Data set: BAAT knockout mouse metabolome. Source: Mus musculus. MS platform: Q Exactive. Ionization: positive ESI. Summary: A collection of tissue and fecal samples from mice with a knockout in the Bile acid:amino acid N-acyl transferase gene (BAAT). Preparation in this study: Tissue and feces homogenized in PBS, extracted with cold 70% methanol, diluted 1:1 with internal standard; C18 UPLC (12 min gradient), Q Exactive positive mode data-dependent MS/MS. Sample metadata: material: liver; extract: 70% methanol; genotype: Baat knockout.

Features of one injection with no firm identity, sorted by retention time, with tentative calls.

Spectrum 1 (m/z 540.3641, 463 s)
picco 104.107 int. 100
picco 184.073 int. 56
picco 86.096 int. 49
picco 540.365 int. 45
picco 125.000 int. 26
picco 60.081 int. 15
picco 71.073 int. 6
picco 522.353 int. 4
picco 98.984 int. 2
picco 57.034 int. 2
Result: Likely formula C26H54NO8P ([M+H]+, ion C26H55NO8P+). Likely class: Glycerophospholipids.
Peak assignments: m/z 540.365 C26H55NO8P+ (precursor); m/z 522.353 C26H53NO7P+ (loss of H2O); m/z 184.073 C5H15NO4P+; m/z 125.000 C2H6O4P+; m/z 104.107 C5H14NO+; m/z 86.096 C5H12N+; m/z 60.081 C3H10N+

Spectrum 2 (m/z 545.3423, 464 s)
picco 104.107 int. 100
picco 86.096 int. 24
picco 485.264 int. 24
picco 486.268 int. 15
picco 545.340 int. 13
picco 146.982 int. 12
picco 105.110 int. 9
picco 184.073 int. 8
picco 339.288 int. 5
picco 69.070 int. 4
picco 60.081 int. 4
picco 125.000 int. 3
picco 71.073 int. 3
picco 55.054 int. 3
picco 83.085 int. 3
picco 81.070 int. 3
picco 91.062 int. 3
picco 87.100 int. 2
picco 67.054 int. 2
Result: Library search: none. No formula scored well. Losses from the precursor: C3H9N to 486.268. Fragments with one fitting formula: 104.107 C5H14NO+, 86.096 C5H12N+.

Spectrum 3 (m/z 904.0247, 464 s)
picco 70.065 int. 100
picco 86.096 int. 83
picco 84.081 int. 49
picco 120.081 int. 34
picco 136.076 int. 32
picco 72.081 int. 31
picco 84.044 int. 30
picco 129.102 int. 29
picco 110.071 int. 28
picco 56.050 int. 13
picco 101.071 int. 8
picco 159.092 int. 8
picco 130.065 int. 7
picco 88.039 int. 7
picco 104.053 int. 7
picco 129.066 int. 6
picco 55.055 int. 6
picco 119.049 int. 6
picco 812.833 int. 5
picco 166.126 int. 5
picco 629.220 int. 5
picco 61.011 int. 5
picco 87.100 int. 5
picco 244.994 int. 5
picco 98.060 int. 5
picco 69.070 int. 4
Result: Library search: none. No formula scored well. Fragments with one fitting formula: 136.076 C8H10NO+, 130.065 C9H8N+, 129.066 C5H9N2O2+, 110.071 C5H8N3+, 101.071 C4H9N2O+, 88.039 C3H6NO2+, 86.096 C5H12N+, 84.081 C5H10N+, 84.044 C4H6NO+, 72.081 C4H10N+, 70.065 C4H8N+, 56.050 C3H6N+, 55.055 C4H7+.

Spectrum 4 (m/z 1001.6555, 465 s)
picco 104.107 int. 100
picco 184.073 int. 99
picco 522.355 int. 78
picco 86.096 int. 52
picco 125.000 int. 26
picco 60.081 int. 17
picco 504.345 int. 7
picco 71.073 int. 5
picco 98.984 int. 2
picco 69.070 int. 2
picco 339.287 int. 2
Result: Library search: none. No formula scored well. Fragments with one fitting formula: 104.107 C5H14NO+, 86.096 C5H12N+, 60.081 C3H10N+.

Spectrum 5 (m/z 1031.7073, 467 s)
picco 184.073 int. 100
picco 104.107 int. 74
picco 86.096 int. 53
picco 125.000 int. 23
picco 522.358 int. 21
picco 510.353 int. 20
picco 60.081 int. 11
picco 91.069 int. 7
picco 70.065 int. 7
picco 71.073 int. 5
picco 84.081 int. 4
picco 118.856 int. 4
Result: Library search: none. No formula scored well. Fragments with one fitting formula: 104.107 C5H14NO+, 86.096 C5H12N+, 70.065 C4H8N+, 60.081 C3H10N+.

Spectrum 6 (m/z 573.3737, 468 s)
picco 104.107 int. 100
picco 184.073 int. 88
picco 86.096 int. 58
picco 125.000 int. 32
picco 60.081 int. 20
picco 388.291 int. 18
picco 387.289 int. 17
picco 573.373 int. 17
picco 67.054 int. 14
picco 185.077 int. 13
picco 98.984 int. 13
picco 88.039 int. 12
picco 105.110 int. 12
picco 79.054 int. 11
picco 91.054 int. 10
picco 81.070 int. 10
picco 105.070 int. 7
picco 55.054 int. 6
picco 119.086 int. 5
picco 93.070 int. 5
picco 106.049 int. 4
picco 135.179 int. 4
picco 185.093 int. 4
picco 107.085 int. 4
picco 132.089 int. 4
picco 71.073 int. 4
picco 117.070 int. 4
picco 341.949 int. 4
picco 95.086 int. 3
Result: Likely the lipid LPC 22:4 (C30H54NO7P, [M+H]+). What was isolated is the M+1 isotope of that ion.

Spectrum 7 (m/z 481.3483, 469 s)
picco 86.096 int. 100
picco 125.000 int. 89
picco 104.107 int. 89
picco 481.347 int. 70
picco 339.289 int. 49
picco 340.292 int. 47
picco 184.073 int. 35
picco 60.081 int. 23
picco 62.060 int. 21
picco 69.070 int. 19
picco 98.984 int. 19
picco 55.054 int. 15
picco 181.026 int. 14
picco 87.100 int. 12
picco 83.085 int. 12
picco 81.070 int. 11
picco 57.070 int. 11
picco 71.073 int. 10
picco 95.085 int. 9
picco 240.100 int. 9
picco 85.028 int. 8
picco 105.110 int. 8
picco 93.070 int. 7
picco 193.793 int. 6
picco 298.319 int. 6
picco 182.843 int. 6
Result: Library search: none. No formula scored well. Fragments with one fitting formula: 104.107 C5H14NO+, 95.085 C7H11+, 93.070 C7H9+, 86.096 C5H12N+, 85.028 C4H5O2+, 83.085 C6H11+, 81.070 C6H9+, 69.070 C5H9+, 62.060 C2H8NO+, 60.081 C3H10N+, 57.070 C4H9+, 55.054 C4H7+.

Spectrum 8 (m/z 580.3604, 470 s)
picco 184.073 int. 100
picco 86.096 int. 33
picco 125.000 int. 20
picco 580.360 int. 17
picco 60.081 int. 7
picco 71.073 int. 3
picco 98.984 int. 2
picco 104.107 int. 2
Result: Likely formula C28H54NO9P ([M+H]+, ion C28H55NO9P+). Likely class: Glycerophospholipids.
Peak assignments: m/z 580.360 C28H55NO9P+ (precursor); m/z 184.073 C5H15NO4P+; m/z 125.000 C2H6O4P+; m/z 86.096 C5H12N+; m/z 60.081 C3H10N+

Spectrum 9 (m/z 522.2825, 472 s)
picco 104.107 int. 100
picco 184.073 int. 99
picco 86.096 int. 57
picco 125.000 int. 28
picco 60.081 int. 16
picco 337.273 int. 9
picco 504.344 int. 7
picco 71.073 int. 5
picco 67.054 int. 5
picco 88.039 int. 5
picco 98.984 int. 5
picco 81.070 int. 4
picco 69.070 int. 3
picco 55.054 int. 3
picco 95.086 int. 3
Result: Likely the lipid LPS 18:2 (C24H44NO9P, [M+H]+). This scan alone may not settle the call.
Peak assignments: m/z 337.273 C21H37O3+; m/z 184.073 C5H15NO4P+; m/z 125.000 C2H6O4P+; m/z 104.107 C5H14NO+; m/z 98.984 H4O4P+; m/z 88.039 C3H6NO2+; m/z 86.096 C5H12N+; m/z 81.070 C6H9+; m/z 67.054 C5H7+; m/z 60.081 C3H10N+

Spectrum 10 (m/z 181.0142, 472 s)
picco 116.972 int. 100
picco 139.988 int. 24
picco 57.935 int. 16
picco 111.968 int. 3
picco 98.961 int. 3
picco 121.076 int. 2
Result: Reads as inorganic or metal-containing ion.

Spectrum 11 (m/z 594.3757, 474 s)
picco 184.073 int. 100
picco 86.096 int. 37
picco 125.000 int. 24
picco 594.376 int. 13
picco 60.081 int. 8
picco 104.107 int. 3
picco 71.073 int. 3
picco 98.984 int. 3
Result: Likely the lipid PC 21:1;O (C29H57NO9P, [M]+).
Peak assignments: m/z 594.376 C29H57NO9P+ (precursor); m/z 184.073 C5H15NO4P+; m/z 125.000 C2H6O4P+; m/z 86.096 C5H12N+; m/z 60.081 C3H10N+

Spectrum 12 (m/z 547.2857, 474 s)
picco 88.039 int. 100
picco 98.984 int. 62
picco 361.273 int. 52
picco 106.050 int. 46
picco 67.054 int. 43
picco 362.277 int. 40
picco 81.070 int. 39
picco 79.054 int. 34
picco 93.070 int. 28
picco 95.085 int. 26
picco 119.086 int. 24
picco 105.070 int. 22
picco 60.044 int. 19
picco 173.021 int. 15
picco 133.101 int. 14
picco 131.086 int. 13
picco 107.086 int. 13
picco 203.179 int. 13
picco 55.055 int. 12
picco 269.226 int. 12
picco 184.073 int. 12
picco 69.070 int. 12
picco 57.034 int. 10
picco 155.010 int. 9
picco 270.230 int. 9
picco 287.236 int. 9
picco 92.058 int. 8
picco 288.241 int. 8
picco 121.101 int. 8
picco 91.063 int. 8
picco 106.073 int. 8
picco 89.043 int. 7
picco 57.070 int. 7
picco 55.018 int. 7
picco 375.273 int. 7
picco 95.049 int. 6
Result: Tentatively the lipid LPS 20:4 (C26H44NO9P, [M+H]+). What was isolated is the M+1 isotope of that ion.

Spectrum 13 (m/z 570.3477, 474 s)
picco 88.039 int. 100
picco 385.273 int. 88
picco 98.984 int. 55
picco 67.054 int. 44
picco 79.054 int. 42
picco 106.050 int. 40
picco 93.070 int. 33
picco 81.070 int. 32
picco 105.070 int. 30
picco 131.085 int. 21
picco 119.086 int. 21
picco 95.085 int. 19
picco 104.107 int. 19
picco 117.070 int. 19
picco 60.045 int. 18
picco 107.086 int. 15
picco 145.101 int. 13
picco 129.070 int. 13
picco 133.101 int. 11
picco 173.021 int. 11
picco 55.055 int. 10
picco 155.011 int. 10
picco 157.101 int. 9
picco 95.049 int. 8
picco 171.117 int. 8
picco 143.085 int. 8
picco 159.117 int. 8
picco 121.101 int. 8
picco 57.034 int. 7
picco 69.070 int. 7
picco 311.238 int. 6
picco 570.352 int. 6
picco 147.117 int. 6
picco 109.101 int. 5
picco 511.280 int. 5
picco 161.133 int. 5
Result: Ion formula probably C30H52NO7S+. This spectrum alone may not be enough to confirm it.
Peak assignments: m/z 570.352 C30H52NO7S+ (precursor); m/z 385.273 C25H37O3+; m/z 311.238 C22H31O+; m/z 171.117 C13H15+; m/z 161.133 C12H17+; m/z 159.117 C12H15+; m/z 157.101 C12H13+; m/z 147.117 C11H15+; m/z 145.101 C11H13+; m/z 143.085 C11H11+; m/z 133.101 C10H13+; m/z 131.085 C10H11+; m/z 129.070 C10H9+; m/z 121.101 C9H13+; m/z 119.086 C9H11+; m/z 117.070 C9H9+; m/z 109.101 C8H13+; m/z 107.086 C8H11+; m/z 106.050 C3H8NO3+; m/z 105.070 C8H9+; m/z 104.107 C5H14NO+; m/z 95.085 C7H11+; m/z 95.049 C6H7O+; m/z 93.070 C7H9+; m/z 88.039 C3H6NO2+; m/z 81.070 C6H9+; m/z 79.054 C6H7+; m/z 69.070 C5H9+; m/z 67.054 C5H7+; m/z 60.045 C2H6NO+; m/z 57.034 C3H5O+; m/z 55.055 C4H7+

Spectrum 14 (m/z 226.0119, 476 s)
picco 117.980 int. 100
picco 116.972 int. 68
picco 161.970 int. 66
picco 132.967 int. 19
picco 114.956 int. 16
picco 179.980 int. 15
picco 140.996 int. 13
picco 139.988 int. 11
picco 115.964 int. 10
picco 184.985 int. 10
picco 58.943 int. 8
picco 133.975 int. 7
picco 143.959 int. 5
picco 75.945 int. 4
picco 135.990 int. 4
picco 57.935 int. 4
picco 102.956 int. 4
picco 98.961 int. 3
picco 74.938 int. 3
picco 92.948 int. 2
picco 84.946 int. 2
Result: Reads as inorganic or metal-containing ion.

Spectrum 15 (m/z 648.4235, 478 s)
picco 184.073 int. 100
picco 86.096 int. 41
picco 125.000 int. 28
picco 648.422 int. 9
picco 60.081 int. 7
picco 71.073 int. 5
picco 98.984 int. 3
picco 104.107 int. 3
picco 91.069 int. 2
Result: Ion formula probably C33H63NO9P+.
Peak assignments: m/z 648.422 C33H63NO9P+ (precursor); m/z 184.073 C5H15NO4P+; m/z 125.000 C2H6O4P+; m/z 86.096 C5H12N+; m/z 60.081 C3H10N+

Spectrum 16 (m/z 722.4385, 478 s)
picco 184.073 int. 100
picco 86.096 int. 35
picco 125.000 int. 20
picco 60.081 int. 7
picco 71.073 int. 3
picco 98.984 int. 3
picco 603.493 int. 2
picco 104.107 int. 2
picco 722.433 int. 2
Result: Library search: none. Formula candidates: C39H65NO9P+ (88% of fragment height). Fragments with one fitting formula: 86.096 C5H12N+, 60.081 C3H10N+.
